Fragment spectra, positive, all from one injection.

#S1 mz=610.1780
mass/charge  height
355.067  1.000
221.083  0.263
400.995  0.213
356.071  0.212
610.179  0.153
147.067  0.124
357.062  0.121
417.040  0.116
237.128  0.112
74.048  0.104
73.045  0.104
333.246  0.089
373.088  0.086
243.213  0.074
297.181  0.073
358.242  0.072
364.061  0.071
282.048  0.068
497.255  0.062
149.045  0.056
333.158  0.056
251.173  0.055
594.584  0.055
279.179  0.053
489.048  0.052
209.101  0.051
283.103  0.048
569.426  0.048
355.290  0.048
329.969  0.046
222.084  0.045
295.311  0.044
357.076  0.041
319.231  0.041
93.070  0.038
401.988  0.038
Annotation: Best ion formula, uncertain: C27H32NO15+. This scan alone may not settle the call. Elutes at 8.3 min.
Peak assignments: m/z 610.179 precursor | m/z 357.062 C18H13O8+ | m/z 355.067 C15H15O10+ | m/z 283.103 C10H19O9+ | m/z 237.128 C17H17O+ | m/z 221.083 C15H11NO+• | m/z 149.045 C5H9O5+

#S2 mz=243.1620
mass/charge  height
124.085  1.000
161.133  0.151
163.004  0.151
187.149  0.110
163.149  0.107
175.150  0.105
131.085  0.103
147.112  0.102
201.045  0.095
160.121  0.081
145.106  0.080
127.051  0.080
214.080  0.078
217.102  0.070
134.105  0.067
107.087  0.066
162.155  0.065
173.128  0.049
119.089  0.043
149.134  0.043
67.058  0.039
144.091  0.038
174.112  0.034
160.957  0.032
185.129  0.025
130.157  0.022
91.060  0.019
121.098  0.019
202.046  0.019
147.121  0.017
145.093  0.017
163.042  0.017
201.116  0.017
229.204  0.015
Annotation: Fragments with one fitting formula: 163.149 C12H19+. No formula scored well. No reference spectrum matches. Elutes at 8.3 min.

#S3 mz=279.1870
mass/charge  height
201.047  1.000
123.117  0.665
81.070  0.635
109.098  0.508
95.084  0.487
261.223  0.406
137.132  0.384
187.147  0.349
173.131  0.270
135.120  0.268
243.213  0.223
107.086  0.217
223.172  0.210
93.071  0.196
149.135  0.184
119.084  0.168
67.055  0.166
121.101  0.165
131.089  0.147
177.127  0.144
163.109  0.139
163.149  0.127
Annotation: Fragments with one fitting formula: 163.149 C12H19+, 123.117 C9H15+, 121.101 C9H13+, 107.086 C8H11+, 93.071 C7H9+, 81.070 C6H9+, 67.055 C5H7+. No formula scored well. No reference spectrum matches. Elutes at 8.3 min.

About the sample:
Organism: Lecanicillium psalliotae
Mass spectrometer: Xevo TQ MS
Medium: oats
Strain: H35
Project: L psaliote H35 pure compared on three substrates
Tags: Hyperparasite fungi
